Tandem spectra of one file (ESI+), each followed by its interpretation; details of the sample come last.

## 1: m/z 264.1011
strong (>30%): 160.043 [C6H10NO2S+] 264.101 [C9H18N3O4S+ (precursor)]
medium (5-30%): 56.050 [C3H6N+] 88.022 [C3H6NS+] 88.040 [C3H6NO2+] 98.061 [C5H8NO+] 129.066 [C5H9N2O2+] 134.027 [C4H8NO2S+] 157.043 [C6H9N2OS+] 175.054 [C6H11N2O2S+] 177.069 [C6H13N2O2S+] 205.064 [C7H13N2O3S+] 247.075 [C9H15N2O4S+]
weak (<5%): 59.061 [C2H7N2+] 114.038 [C5H8NS+] 118.032 122.027 [C3H8NO2S+] 136.043 [C4H10NO2S+]
-> C9H18N3O4S+; most likely C9H17N3O4S as [M+H]+. No structure assigned. Likely class: Carboxylic acids and derivatives. Estimated probability 0.75. Eluted at 3.1 min.

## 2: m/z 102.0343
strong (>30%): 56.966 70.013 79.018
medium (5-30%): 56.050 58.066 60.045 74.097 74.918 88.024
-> No confident formula. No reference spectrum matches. Eluted at 3.1 min.

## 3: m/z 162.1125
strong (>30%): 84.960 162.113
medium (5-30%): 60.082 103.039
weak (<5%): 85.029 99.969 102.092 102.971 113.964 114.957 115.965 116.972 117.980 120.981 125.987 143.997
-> Composition C7H16NO3+; not identified further. Eluted at 3.1 min.

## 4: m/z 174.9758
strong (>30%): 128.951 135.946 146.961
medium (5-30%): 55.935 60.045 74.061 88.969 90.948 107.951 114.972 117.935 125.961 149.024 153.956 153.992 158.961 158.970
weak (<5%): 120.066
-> Reads as inorganic or metal-containing ion. Estimated probability 0.80. Eluted at 3.1 min.

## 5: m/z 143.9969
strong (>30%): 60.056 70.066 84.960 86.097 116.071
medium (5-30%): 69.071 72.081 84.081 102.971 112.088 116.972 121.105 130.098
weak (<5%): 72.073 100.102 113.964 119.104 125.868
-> No confident formula. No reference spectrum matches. Eluted at 3.1 min.

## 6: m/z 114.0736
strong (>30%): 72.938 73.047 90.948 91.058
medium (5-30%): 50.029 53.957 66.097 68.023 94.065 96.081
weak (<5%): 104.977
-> No confident formula. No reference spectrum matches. Eluted at 3.1 min.

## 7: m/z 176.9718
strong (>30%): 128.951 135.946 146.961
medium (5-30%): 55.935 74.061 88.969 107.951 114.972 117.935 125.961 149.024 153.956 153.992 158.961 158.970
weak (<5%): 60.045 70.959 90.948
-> Reads as inorganic or metal-containing ion. Estimated probability 0.80. Eluted at 3.1 min.

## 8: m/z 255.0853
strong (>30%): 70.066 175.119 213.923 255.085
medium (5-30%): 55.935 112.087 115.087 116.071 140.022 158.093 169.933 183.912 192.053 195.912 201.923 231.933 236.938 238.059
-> Composition C6H16N4O5P+; not identified further. Eluted at 3.1 min.

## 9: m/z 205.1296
strong (>30%): 72.081 [C4H10N+] 147.077 [C5H11N2O3+]
medium (5-30%): 55.055 [C4H7+] 59.061 [C2H7N2+] 76.040 [C2H6NO2+] 84.045 [C4H6NO+] 128.951 163.940 181.951 186.965 187.072
weak (<5%): 60.045 101.017 105.935 106.050 130.050 131.975 186.956
-> Tentative composition C7H17N4O3+. Estimated probability 0.51. Eluted at 3.1 min.

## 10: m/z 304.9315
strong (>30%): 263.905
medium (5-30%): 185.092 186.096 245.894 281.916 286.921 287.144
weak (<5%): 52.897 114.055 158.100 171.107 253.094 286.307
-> Reads as inorganic or metal-containing ion. Estimated probability 0.80. Eluted at 3.1 min.

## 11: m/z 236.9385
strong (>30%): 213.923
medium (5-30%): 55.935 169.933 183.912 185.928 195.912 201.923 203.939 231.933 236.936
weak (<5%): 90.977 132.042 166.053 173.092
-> Reads as inorganic or metal-containing ion. Estimated probability 0.80. Eluted at 3.1 min.

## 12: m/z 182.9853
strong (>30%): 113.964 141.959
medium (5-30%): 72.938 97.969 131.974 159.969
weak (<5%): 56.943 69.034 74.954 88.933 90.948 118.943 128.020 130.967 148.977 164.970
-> Reads as inorganic or metal-containing ion. Estimated probability 0.80. Eluted at 3.2 min.

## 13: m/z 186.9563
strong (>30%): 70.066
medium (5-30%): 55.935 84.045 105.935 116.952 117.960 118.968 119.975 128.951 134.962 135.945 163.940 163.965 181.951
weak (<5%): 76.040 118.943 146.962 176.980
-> Reads as inorganic or metal-containing ion. A better scan would help confirm this. Estimated probability 0.78. Eluted at 3.2 min.

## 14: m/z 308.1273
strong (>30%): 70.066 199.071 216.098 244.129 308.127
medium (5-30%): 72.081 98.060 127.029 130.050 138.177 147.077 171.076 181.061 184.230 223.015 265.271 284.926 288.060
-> Tentative formulas, best first: C11H22N3O5S+, score 0.72. If right, neutral C11H21N3O5S, [M+H]+. Assuming C11H22N3O5S+: fragment formulas: 244.129 C10H18N3O4+, 216.098 C8H14N3O4+, 199.071 C8H11N2O4+, 181.061 C8H9N2O3+, 171.076 C7H11N2O3+, 147.077 C5H11N2O3+, 130.050 C5H8NO3+, 98.060 C5H8NO+, 72.081 C4H10N+, 70.066 C4H8N+. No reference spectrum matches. Eluted at 3.2 min.

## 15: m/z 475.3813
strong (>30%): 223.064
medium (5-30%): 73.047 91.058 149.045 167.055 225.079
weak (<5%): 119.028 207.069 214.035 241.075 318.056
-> Reads as siloxane background ion. Estimated probability 0.95. Eluted at 3.2 min.

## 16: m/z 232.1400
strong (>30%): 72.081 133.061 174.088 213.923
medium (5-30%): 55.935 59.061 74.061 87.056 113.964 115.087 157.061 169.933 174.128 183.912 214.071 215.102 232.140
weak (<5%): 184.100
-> Fragments with one fitting formula: 174.088 C6H12N3O3+, 157.061 C6H9N2O3+, 115.087 C5H11N2O+, 87.056 C3H7N2O+, 59.061 C2H7N2+. No confident formula. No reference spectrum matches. Eluted at 3.2 min.

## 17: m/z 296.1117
strong (>30%): 192.053 [C5H11N3O3P+] 199.119 [C8H15N4O2+] 279.086 [C8H16N4O5P+]
medium (5-30%): 70.066 [C4H8N+] 113.108 [C6H13N2+] 114.103 [C5H12N3+] 115.087 [C5H11N2O+] 139.087 [C7H11N2O+] 155.129 [C7H15N4+] 157.097 [C7H13N2O2+] 172.156 [C7H18N5+] 177.042 181.109 198.135 [C8H16N5O+] 216.146 [C8H18N5O2+] 237.075 [C6H14N4O4P+] 278.101 296.111 [C8H19N5O5P+ (precursor)]
-> Tentative composition C8H19N5O5P+. Estimated probability 0.54. Eluted at 3.2 min.
Chance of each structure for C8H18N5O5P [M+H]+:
- CC(=O)NC(CCCNC(=N)NP(=O)(O)O)C(N)=O (in silico): 0.13
- something else: 0.87

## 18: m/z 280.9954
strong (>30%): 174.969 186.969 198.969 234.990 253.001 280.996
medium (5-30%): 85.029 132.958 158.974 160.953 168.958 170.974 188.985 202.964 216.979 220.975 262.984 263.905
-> Reads as inorganic or metal-containing ion. Estimated probability 0.80. Eluted at 3.2 min.

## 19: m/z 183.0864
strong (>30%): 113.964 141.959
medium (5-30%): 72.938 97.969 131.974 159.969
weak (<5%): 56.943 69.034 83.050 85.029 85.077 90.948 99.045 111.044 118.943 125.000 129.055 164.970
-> Composition C6H15O6+; not identified further. Much of the strong signal is not assigned to this ion. Eluted at 3.2 min.

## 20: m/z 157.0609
strong (>30%): 59.061 [C2H7N2+] 111.056 [C5H7N2O+] 157.061 [C6H9N2O3+ (precursor)]
medium (5-30%): 53.940 69.071 [C5H9+] 74.938 83.050 [C5H7O+] 85.029 [C4H5O2+] 87.056 [C3H7N2O+] 93.070 97.065 115.964 124.974 126.956 133.950 133.979 139.075 140.034 [C6H6NO3+]
-> [M+H]+ of C6H8N2O3, probably 2-methyl-6-oxo-4,5-dihydro-1H-pyrimidine-4-carboxylic acid, CC1=NC(C(=O)O)CC(=O)N1. Estimated probability 0.74. Eluted at 3.2 min.
Chance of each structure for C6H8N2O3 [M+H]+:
- 2-methyl-6-oxo-4,5-dihydro-1H-pyrimidine-4-carboxylic acid, CC1=NC(C(=O)O)CC(=O)N1: 0.74
- something else: 0.26

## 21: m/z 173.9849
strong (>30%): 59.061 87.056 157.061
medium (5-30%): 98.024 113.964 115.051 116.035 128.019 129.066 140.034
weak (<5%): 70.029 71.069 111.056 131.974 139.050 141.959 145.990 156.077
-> Reads as inorganic or metal-containing ion. A better scan would help confirm this. Estimated probability 0.73. Eluted at 3.2 min.

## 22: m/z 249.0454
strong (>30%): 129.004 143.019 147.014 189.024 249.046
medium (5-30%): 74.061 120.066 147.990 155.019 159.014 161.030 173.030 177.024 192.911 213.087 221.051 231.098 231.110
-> Precursor loses CO to 221.051, C2H4O2 to 189.024. No confident formula. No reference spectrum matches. Eluted at 3.2 min.

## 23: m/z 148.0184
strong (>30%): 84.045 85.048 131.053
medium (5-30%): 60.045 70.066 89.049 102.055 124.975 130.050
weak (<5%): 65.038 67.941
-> Fragments with one fitting formula: 84.045 C4H6NO+, 60.045 C2H6NO+. Possible markers: 84.045 (glutamate or glutamine fragment). No confident formula. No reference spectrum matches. Eluted at 3.2 min.

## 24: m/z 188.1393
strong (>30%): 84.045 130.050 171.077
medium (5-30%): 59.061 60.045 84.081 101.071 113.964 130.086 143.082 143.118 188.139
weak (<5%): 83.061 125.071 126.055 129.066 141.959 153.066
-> C8H18N3O2+; most likely C8H17N3O2 as [M+H]+. No structure assigned. Eluted at 3.2 min.

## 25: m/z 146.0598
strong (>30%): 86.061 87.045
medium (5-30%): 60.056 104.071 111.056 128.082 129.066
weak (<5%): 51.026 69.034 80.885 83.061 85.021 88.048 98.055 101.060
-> Fragments with one fitting formula: 87.045 C4H7O2+. No confident formula. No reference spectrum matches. Eluted at 3.2 min.

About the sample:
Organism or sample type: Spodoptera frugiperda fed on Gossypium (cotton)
Mass spectrometer: Q Exactive
Preparation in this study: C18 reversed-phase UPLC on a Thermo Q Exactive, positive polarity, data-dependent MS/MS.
Material: larval midgut content
Method: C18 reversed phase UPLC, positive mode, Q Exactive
Project: Massive Cotton pos gutcontent faeces
